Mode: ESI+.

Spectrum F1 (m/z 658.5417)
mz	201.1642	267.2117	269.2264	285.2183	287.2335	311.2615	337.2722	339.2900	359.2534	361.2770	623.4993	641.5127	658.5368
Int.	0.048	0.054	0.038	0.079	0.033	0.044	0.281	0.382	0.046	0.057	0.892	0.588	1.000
Tentative composition C41H72NO5+. It comes off at 441 s.

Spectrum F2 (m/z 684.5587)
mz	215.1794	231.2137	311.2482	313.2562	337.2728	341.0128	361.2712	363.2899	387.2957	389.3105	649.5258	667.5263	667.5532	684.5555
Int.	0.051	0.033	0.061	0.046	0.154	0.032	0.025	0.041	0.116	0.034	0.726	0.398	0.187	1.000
The ion is C43H74NO5+. Class: Glycerolipids. This scan alone may not settle the call. It comes off at 443 s.

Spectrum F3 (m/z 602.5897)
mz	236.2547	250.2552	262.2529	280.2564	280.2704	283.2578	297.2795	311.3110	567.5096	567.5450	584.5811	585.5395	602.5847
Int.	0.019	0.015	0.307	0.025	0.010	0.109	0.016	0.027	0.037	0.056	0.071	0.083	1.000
Probably Cer 40:2;O2, C40H77NO3, as [M+H-H2O]+. It comes off at 491 s.

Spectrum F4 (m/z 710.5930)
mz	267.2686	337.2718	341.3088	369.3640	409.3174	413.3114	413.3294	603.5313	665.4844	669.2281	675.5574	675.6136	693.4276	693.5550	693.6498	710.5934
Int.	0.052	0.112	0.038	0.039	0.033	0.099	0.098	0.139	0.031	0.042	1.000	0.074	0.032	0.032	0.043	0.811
Tentative composition C42H80NO7+. It comes off at 492 s.

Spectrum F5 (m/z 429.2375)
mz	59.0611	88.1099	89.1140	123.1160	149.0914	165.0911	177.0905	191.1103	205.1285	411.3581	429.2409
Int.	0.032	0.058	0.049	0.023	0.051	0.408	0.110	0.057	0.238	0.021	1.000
Tentative composition C24H33N2O5+. It comes off at 496 s.
Candidates for C24H32N2O5 [M+H]+, with the chance of each: Falipamil, COc1ccc(CCN(C)CCCN2Cc3cc(OC)c(OC)cc3C2=O)cc1OC 22%; none of these 78%

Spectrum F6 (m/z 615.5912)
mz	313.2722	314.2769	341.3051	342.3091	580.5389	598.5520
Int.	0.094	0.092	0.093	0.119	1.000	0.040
Formula candidates: C38H79O5+ (score 0.17, explains 57%). It comes off at 506 s.

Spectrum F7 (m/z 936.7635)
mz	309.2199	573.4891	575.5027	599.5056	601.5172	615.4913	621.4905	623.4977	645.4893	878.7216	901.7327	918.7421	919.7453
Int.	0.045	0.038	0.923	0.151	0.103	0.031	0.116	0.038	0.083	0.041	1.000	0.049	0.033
The ion is C57H103NNaO7+. Another ion of the same compound would help confirm this. It comes off at 546 s.

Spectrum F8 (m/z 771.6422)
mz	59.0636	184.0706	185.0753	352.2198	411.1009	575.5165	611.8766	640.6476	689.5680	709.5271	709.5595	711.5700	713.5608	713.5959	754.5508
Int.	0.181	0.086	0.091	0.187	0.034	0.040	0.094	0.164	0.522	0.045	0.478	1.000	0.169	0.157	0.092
Tentative composition C51H83N2O3+. Another ion of the same compound would help confirm this. It comes off at 553 s.

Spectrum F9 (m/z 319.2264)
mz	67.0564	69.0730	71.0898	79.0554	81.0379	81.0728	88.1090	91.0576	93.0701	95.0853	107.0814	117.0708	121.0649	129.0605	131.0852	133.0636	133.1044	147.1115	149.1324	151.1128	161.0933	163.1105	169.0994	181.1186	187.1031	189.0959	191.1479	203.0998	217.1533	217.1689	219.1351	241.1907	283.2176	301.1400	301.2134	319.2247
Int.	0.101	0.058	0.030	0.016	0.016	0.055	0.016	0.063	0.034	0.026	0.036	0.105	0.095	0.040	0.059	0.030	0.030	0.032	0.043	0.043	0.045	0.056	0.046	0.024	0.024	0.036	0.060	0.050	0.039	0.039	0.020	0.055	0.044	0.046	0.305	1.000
The ion is C20H31O3+. It comes off at 565 s.

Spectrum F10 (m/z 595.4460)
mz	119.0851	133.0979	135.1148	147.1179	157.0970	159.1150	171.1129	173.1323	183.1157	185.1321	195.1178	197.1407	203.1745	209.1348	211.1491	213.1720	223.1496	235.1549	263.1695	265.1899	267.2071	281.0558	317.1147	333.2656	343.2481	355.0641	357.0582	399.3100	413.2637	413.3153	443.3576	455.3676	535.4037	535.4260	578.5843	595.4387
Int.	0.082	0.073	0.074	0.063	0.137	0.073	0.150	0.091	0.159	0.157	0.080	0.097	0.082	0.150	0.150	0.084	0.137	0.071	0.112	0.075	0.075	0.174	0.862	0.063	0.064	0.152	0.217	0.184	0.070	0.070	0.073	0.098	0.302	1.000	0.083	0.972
Mass differences fit C2H4O2 to 535.4260. Small ions: 173.1323 C13H17+, 119.0851 C9H11+. It comes off at 580 s.

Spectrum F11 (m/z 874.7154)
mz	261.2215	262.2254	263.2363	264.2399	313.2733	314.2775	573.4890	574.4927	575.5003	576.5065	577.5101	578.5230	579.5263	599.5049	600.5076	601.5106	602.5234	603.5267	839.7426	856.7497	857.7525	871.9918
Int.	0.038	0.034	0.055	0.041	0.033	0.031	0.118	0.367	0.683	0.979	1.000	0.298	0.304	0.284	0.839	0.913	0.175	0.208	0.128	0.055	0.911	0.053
Tentative composition C51H97NNaO8+. Another ion of the same compound would help confirm this. It comes off at 615 s.

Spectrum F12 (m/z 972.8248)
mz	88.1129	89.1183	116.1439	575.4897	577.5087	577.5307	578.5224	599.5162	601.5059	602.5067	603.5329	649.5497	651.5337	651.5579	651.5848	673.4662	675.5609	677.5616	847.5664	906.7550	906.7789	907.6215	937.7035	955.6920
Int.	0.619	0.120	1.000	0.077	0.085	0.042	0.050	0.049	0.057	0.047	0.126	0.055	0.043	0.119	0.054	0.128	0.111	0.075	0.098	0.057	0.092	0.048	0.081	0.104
Small ions: 116.1439 C7H18N+, 88.1129 C5H14N+. It comes off at 625 s.

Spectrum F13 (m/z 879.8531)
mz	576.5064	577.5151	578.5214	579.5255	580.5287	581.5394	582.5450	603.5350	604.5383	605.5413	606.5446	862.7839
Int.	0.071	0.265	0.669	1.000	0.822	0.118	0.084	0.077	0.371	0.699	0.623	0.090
Tentative composition C56H112NO5+. The selected precursor is its M+1 isotope peak. It comes off at 638 s.

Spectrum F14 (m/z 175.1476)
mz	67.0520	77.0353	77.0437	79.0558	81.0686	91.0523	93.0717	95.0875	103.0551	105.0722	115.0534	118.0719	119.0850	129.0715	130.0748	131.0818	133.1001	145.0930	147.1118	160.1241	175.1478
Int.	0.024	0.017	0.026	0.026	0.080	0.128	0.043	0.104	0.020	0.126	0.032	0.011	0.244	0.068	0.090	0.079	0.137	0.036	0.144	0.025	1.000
Tentative composition C13H19+. Possibly formed in the source. It comes off at 643 s.

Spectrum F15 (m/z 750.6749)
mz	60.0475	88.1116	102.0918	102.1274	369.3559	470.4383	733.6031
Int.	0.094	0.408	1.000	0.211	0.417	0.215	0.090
Small ions: 102.1274 C6H16N+, 102.0918 C5H12NO+, 88.1116 C5H14N+. It comes off at 644 s.

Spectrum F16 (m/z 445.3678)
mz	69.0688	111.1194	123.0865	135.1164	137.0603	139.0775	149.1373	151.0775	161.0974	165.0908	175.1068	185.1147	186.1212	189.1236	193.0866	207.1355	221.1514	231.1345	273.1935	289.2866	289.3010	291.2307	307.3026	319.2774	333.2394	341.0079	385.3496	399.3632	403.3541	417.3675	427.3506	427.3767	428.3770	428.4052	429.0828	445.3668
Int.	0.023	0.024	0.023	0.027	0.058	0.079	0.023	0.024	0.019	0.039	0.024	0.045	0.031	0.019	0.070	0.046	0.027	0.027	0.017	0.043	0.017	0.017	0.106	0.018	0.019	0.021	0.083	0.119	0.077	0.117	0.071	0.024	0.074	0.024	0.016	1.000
Tentative composition C29H49O3+. It comes off at 681 s.

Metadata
Run details: method: positive mode QTOF; run type: pooled QC
Title: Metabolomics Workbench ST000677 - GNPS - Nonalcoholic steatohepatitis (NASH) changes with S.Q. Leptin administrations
